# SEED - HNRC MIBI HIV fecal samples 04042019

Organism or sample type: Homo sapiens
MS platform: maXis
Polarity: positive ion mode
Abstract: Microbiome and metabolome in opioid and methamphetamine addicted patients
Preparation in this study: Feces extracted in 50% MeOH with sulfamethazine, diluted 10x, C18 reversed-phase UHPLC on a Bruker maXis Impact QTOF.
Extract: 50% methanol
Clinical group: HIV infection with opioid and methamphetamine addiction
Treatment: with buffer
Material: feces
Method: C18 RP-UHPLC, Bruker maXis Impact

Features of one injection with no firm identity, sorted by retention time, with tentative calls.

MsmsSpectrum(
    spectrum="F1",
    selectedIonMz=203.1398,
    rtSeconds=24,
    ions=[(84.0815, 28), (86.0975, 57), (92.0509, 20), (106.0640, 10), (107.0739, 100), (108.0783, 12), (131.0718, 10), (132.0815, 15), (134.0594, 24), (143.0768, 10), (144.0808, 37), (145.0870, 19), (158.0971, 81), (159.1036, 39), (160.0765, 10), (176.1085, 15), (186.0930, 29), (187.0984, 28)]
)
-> Composition C9H19N2O3+; not identified further. A better scan would help confirm this. Much of the strong signal is not assigned to this ion.

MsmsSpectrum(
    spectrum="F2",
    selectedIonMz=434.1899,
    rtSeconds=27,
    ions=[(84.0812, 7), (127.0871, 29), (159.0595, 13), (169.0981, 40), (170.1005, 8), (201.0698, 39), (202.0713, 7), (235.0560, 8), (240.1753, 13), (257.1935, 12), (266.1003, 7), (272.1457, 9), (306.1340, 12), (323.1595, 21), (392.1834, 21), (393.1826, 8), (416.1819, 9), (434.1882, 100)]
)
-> Likely formula C17H31N5O4S2 ([M+H]+, ion C17H32N5O4S2+). A better scan would help confirm this.
Peaks: m/z 84.0812 C5H10N+ | m/z 127.0871 C6H11N2O+ | m/z 159.0595 C6H11N2OS+ | m/z 169.0981 C8H13N2O2+ | m/z 434.1882 C17H32N5O4S2+ (precursor)

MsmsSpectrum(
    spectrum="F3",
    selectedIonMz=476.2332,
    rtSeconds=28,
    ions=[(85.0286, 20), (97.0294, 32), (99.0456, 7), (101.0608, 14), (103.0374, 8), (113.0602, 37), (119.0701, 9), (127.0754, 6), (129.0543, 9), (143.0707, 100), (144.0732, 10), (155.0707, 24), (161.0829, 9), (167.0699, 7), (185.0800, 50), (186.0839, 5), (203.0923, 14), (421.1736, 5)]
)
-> Likely formula C18H34O13 ([M+NH4]+, ion C18H38NO13+).
Peaks: m/z 85.0286 C4H5O2+ | m/z 97.0294 C5H5O2+ | m/z 101.0608 C5H9O2+ | m/z 113.0602 C6H9O2+ | m/z 119.0701 C5H11O3+ | m/z 127.0754 C7H11O2+ | m/z 129.0543 C6H9O3+ | m/z 143.0707 C7H11O3+ | m/z 155.0707 C8H11O3+ | m/z 167.0699 C9H11O3+ | m/z 185.0800 C9H13O4+ | m/z 203.0923 C9H15O5+

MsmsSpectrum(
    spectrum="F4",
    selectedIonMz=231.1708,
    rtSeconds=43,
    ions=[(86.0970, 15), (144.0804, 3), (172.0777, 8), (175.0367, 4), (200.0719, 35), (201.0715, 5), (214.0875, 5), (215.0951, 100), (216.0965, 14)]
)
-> Composition C11H23N2O3+; not identified further. A better scan would help confirm this. Much of the strong signal is not assigned to this ion.

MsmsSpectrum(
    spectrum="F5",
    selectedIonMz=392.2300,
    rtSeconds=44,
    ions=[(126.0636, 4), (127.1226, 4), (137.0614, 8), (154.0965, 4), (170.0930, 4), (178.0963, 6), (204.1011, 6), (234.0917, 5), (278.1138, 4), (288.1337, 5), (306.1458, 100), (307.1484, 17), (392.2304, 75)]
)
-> No formula scored well. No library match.

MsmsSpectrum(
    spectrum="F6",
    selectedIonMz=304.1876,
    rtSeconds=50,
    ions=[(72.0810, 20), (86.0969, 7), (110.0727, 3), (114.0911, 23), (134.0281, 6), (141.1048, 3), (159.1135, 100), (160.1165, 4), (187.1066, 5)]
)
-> [M+H]+ of C13H25N3O5; a weak lead is Ser-Val-Val, CC(C)C(NC(=O)C(NC(=O)C(N)CO)C(C)C)C(=O)O or something close to it.
Peaks: m/z 72.0810 C4H10N+ | m/z 86.0969 C5H12N+ | m/z 114.0911 C6H12NO+ | m/z 159.1135 C7H15N2O2+ | m/z 187.1066 C8H15N2O3+
Ranked candidates for C13H25N3O5 [M+H]+: Ser-Val-Val, CC(C)C(NC(=O)C(NC(=O)C(N)CO)C(C)C)C(=O)O: 0.64 | not listed: 0.36

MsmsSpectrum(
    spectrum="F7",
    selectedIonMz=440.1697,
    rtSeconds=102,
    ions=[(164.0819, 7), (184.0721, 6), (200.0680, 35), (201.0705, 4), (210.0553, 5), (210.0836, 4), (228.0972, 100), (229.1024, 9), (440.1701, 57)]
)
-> Candidate ion formulas, none certain: C24H26NO7+ 0.68. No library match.

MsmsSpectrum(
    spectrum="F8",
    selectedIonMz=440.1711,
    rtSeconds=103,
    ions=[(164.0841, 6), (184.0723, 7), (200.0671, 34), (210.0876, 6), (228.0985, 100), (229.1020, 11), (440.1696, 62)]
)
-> Candidate ion formulas, none certain: C16H30N3O9S+ 0.12. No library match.

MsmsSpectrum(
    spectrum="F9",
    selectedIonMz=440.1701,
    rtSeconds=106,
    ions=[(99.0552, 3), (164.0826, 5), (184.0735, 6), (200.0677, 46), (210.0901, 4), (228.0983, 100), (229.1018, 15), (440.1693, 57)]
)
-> Candidate ion formulas, none certain: C24H26NO7+ 0.53; C16H30N3O9S+ 0.14. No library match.

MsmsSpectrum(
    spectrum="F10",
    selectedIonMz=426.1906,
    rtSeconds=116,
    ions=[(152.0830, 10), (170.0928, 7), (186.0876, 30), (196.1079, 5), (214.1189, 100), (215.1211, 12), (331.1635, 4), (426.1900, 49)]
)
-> Candidate ion formulas, none certain: C17H33NO9P+ 0.10. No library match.

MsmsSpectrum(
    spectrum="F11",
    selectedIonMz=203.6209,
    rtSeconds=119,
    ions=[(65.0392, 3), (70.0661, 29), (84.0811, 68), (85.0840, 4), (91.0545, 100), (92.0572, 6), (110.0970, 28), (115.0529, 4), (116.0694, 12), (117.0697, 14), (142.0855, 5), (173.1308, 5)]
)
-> No formula scored well. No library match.

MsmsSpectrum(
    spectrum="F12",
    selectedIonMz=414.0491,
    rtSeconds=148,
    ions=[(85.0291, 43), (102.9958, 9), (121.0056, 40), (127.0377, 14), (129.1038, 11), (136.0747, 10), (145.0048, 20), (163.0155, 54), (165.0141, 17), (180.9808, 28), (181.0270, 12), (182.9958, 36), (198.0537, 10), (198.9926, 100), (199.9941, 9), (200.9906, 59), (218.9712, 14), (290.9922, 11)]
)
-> Likely Sucralose, OCC1OC(OC2(CCl)OC(CCl)C(O)C2O)C(O)C(O)C1Cl or a close isomer (C12H19Cl3O8, [M+NH4]+). Class: Organooxygen compounds.
Peaks: m/z 85.0291 C4H5O2+ | m/z 121.0056 C4H6ClO2+ | m/z 127.0377 C6H7O3+ | m/z 145.0048 C6H6ClO2+ | m/z 163.0155 C6H8ClO3+ | m/z 180.9808 C6H7Cl2O2+ | m/z 182.9958 C6H9Cl2O2+ | m/z 290.9922 C9H14Cl3O4+
Ranked candidates for C12H19Cl3O8 [M+NH4]+: Sucralose, OCC1OC(OC2(CCl)OC(CCl)C(O)C2O)C(O)C(O)C1Cl: 0.19 | OCC1OC(CCl)(OC2OC(CCl)C(Cl)C(O)C2O)C(O)C1O: 0.15 | OCC1(OC2OC(CCl)C(Cl)C(O)C2O)OC(CCl)C(O)C1O: 0.15 | OC1C(CCl)OC(OC2(CCl)OC(CCl)C(O)C2O)C(O)C1O: 0.10 | CC1(OC2OC(CO)C(Cl)C(O)C2O)OC(C(Cl)Cl)C(O)C1O: 0.08 | not listed: 0.33

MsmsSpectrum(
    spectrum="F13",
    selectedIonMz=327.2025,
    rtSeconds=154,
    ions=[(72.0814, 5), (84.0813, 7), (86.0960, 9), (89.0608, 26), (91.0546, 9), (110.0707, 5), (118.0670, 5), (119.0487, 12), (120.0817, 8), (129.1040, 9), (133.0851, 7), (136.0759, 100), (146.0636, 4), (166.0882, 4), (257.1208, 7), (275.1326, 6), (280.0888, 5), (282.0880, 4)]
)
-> Composition C14H31O8+; not identified further. A better scan would help confirm this. Much of the strong signal is not assigned to this ion.

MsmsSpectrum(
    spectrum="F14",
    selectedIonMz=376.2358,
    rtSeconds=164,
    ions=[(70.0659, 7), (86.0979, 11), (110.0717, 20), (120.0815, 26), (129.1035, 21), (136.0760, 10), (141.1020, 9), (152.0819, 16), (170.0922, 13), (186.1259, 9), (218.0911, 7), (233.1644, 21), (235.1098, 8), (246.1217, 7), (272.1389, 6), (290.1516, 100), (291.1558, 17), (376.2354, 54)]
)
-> By mass alone: 120.0815 C8H10N+, 70.0659 C4H8N+. No formula scored well. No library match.

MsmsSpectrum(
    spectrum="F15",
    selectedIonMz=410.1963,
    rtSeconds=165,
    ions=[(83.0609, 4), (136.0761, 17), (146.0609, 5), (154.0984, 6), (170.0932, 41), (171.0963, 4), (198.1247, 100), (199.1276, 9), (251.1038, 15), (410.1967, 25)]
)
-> Likely formula C19H27N3O7 ([M+H]+, ion C19H28N3O7+). A better scan would help confirm this.
Peaks: m/z 83.0609 C4H7N2+ | m/z 136.0761 C8H10NO+ | m/z 146.0609 C9H8NO+ | m/z 251.1038 C12H15N2O4+
Ranked candidates for C19H27N3O7 [M+H]+: Asp-Tyr-Ile, CCC(C)C(NC(=O)C(Cc1ccc(O)cc1)NC(=O)C(N)CC(=O)O)C(=O)O: 0.07 | Asp-Tyr-Leu, CC(C)CC(NC(=O)C(Cc1ccc(O)cc1)NC(=O)C(N)CC(=O)O)C(=O)O: 0.07 | not listed: 0.86

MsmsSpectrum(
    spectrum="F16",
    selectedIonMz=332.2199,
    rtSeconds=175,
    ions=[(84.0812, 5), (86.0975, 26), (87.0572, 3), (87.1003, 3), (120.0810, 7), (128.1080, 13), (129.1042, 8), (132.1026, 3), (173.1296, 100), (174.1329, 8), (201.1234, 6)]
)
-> [M+H]+ of C15H29N3O5; a weak lead is Ser-Ile-Leu, CCC(C)C(NC(=O)C(N)CO)C(=O)NC(CC(C)C)C(=O)O or something close to it. Class: Carboxylic acids and derivatives.
Peaks: m/z 84.0812 C5H10N+ | m/z 86.0975 C5H12N+ | m/z 120.0810 C8H10N+ | m/z 128.1080 C7H14NO+ | m/z 173.1296 C8H17N2O2+ | m/z 201.1234 C9H17N2O3+
Ranked candidates for C15H29N3O5 [M+H]+: Ser-Ile-Ile, CCC(C)C(NC(=O)C(NC(=O)C(N)CO)C(C)CC)C(=O)O: 0.16 | Ser-Ile-Leu, CCC(C)C(NC(=O)C(N)CO)C(=O)NC(CC(C)C)C(=O)O: 0.10 | Ser-Leu-Leu, CC(C)CC(NC(=O)C(CC(C)C)NC(=O)C(N)CO)C(=O)O: 0.04 | Ser-Leu-Ile, CCC(C)C(NC(=O)C(CC(C)C)NC(=O)C(N)CO)C(=O)O: 0.04 | not listed: 0.66

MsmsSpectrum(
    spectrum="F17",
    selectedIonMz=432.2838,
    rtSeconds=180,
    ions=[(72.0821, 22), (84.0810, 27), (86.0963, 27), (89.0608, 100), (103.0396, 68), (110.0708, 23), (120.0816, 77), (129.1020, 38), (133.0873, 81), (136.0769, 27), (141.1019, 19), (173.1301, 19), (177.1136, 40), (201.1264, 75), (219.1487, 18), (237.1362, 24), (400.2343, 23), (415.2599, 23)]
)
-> Ion formula probably C18H42NO10+. A better scan would help confirm this.
Peaks: m/z 89.0608 C4H9O2+ | m/z 103.0396 C4H7O3+ | m/z 201.1264 C14H17O+

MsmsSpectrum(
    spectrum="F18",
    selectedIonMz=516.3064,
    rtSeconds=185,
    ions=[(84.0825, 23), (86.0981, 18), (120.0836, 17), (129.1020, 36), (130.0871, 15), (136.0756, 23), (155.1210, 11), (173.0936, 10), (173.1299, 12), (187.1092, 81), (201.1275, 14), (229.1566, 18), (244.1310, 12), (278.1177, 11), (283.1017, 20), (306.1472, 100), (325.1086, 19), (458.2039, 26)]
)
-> By mass alone: 130.0871 C6H12NO2+. No formula scored well. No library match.

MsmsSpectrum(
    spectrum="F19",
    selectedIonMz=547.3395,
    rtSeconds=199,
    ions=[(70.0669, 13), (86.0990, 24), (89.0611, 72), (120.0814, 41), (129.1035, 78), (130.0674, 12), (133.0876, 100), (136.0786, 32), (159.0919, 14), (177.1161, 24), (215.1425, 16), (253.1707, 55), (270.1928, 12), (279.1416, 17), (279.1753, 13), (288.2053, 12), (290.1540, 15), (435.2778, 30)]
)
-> By mass alone: 129.1035 C6H13N2O+, 120.0814 C8H10N+. No formula scored well. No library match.

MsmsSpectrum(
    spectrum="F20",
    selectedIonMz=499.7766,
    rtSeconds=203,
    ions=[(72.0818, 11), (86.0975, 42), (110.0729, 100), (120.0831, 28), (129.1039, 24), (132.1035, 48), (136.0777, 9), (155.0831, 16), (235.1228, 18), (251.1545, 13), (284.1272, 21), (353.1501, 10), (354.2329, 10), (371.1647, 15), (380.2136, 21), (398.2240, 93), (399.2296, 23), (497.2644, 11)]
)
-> By mass alone: 86.0975 C5H12N+, 72.0818 C4H10N+. No formula scored well. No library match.

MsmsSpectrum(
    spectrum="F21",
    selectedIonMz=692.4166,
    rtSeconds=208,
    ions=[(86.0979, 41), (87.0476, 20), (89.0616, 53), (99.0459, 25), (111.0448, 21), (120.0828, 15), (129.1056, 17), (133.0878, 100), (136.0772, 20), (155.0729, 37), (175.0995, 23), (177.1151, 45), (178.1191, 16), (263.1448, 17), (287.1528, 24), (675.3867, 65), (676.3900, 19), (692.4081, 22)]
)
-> Mass differences fit NH3 to 675.3867. By mass alone: 111.0448 C6H7O2+. No formula scored well. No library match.

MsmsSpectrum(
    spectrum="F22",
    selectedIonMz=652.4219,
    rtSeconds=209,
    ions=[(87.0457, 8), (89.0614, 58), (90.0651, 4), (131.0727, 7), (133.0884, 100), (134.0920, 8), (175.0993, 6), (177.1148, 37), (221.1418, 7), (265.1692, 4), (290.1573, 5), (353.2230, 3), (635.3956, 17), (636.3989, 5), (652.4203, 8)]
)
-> Ion formula probably C32H62NO12+. This spectrum alone may not be enough to confirm it.
Peaks: m/z 290.1573 C13H24NO6+ | m/z 635.3956 C32H59O12+ loss of NH3 | m/z 652.4203 C32H62NO12+ (precursor)

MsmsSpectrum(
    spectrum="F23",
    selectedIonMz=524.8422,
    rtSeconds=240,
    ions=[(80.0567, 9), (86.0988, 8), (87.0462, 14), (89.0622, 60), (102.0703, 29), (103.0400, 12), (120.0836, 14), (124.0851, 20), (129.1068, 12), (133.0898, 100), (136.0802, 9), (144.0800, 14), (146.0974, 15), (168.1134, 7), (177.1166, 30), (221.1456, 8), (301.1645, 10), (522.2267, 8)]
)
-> By mass alone: 146.0974 C10H12N+. No formula scored well. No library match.

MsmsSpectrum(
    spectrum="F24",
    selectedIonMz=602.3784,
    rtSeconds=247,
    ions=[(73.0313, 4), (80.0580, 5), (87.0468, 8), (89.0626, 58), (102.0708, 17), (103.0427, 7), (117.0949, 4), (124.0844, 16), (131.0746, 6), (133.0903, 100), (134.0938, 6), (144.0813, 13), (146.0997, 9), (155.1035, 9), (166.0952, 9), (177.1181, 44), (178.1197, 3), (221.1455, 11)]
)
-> Ion formula probably C27H56NO13+. A better scan would help confirm this. Much of the strong signal is not assigned to this ion.

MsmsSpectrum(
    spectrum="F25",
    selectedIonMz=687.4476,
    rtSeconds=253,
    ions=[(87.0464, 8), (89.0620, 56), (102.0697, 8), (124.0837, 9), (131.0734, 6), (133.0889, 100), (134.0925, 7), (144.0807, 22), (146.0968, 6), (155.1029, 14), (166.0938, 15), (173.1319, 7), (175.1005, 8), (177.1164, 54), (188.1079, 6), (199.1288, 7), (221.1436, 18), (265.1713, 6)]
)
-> By mass alone: 146.0968 C10H12N+, 144.0807 C10H10N+. No formula scored well. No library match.
